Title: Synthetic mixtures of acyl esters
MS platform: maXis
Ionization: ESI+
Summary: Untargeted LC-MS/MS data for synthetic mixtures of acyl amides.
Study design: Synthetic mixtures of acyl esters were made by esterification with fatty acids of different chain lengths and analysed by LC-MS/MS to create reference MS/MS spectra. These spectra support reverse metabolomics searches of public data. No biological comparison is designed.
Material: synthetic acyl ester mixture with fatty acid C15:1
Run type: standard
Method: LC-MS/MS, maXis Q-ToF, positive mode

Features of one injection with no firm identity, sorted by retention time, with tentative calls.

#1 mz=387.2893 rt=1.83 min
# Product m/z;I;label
369.2788;100;
370.2833;28;
213.1634;24;C16H21+
199.1479;23;C15H19+
227.1424;22;C16H19O+
239.1776;19;C18H23+
337.2530;19;
254.2011;18;C19H26+•
154.9847;18;
145.1015;18;C11H13+
147.1158;17;C11H15+
209.1299;17;
185.1306;16;
159.1162;16;C12H15+
227.1779;16;C17H23+
211.1481;14;C16H19+
161.1343;13;
319.2494;12;
Annotation: Ion formula C25H39O3+; adduct and structure open. Class: Steroids and steroid derivatives. Confidence 1.00.

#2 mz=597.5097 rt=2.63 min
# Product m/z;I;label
263.2370;100;
245.2260;69;C18H29+
281.2468;36;C18H33O2+
179.1432;27;C12H19O+
264.2394;22;
147.1159;22;C11H15+
175.1468;19;C13H19+
193.1583;17;C13H21O+
246.2286;16;
165.1267;15;C11H17O+
189.1639;15;C14H21+
149.1339;14;
207.1741;14;C14H23O+
167.1422;13;C11H19O+
151.1120;13;C10H15O+
163.1482;13;C12H19+
161.1311;13;C12H17+
221.2261;11;C16H29+
Annotation: Ion formula C36H69O6+; adduct and structure open. Class: Fatty Acyls. Confidence 0.99.

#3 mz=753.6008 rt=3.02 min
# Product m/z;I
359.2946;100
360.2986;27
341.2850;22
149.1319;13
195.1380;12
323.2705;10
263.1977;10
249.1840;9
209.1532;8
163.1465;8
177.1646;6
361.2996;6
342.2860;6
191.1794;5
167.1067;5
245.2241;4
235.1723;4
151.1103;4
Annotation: Ion formula C48H81O6+; adduct and structure open.

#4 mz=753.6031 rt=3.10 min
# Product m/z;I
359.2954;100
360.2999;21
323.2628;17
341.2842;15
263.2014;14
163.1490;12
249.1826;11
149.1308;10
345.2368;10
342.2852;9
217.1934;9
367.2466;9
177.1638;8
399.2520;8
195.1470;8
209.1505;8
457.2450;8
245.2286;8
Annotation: Ion formula C48H81O6+; adduct and structure open.

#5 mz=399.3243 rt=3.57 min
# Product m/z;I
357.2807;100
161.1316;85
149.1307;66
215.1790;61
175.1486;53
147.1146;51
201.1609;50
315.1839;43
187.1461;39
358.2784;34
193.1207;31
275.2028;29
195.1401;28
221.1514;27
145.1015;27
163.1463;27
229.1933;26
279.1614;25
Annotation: Tentative composition C27H43O2+. This scan alone may not settle the call.

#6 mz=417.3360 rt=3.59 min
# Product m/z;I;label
357.2802;100;
161.1326;45;C12H17+
399.3254;38;C27H43O2+ loss of H2O
215.1791;32;C16H23+
175.1475;31;C13H19+
201.1637;30;C15H21+
147.1161;28;C11H15+
149.1321;25;C11H17+
163.1476;25;C12H19+
181.1224;24;C11H17O2+
195.1378;24;C12H19O2+
267.2330;22;
275.2014;22;
339.2679;21;C24H35O+ loss of C3H10O2
358.2824;20;
189.1635;20;C14H21+
159.1181;18;
321.2592;17;
Annotation: Ion formula C27H45O3+; adduct and structure open. Class: Steroids and steroid derivatives. Confidence 1.00.
Ranked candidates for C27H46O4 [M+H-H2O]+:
- 0.12 CC(C)OC(=O)CCC(C)C1CCC2C3CC(O)C4CC(O)CCC4(C)C3CCC12C (in silico)
- 0.12 CC(C)OC(=O)CCC(C)C1CCC2C3C(O)CC4CC(O)CCC4(C)C3CCC12C
- 0.06 CC(C)OC1CC2CC(O)CCC2(C)C2CCC3(C)C(C(C)CCC(=O)O)CCC3C12
- 0.70 not listed

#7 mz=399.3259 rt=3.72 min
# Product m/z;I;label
357.2785;100;C24H37O2+ loss of C3H6
161.1311;93;C12H17+
147.1166;82;C11H15+
215.1798;75;
201.1634;75;C15H21+
149.1315;64;C11H17+
175.1473;59;C13H19+
163.1470;44;C12H19+
399.3257;41;precursor
275.2005;39;
159.1146;35;
189.1635;35;C14H21+
247.1699;33;
195.1369;31;C12H19O2+
358.2819;28;
145.1017;25;
207.1391;24;
177.1277;24;
Annotation: Tentative composition C27H43O2+. Class: Steroids and steroid derivatives. Confidence 0.78.
Ranked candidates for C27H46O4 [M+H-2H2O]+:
- 0.08 CC(C)OC(=O)CCC(C)C1CCC2C3C(O)CC4CC(O)CCC4(C)C3CCC12C
- 0.06 CC(C)OC(=O)CCC(C)C1CCC2C3CC(O)C4CC(O)CCC4(C)C3CCC12C (in silico)
- 0.05 CC(C)OC1CC2CC(O)CCC2(C)C2CCC3(C)C(C(C)CCC(=O)O)CCC3C12
- 0.04 CC(C)OC1CCC2(C)C(C1)CC(O)C1C2CCC2(C)C(C(C)CCC(=O)O)CCC12
- 0.77 not listed

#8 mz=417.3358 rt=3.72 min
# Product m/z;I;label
357.2787;100;
399.3270;48;
215.1789;47;C16H23+
201.1631;45;C15H21+
161.1317;41;C12H17+
147.1159;40;C11H15+
175.1474;40;C13H19+
163.1474;40;C12H19+
149.1318;34;C11H17+
195.1378;30;C12H19O2+
358.2819;29;
189.1628;28;C14H21+
275.1998;26;C18H27O2+
181.1220;21;C11H17O2+
243.2108;19;
247.1690;19;C16H23O2+
159.1163;18;C12H15+
221.1531;18;C14H21O2+
Annotation: Ion formula C27H45O3+; adduct and structure open. Class: Steroids and steroid derivatives. Confidence 1.00.
Ranked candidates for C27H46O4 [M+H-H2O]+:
- 0.12 CC(C)OC(=O)CCC(C)C1CCC2C3CC(O)C4CC(O)CCC4(C)C3CCC12C (in silico)
- 0.12 CC(C)OC(=O)CCC(C)C1CCC2C3C(O)CC4CC(O)CCC4(C)C3CCC12C
- 0.06 CC(C)OC1CC2CC(O)CCC2(C)C2CCC3(C)C(C(C)CCC(=O)O)CCC3C12
- 0.70 not listed
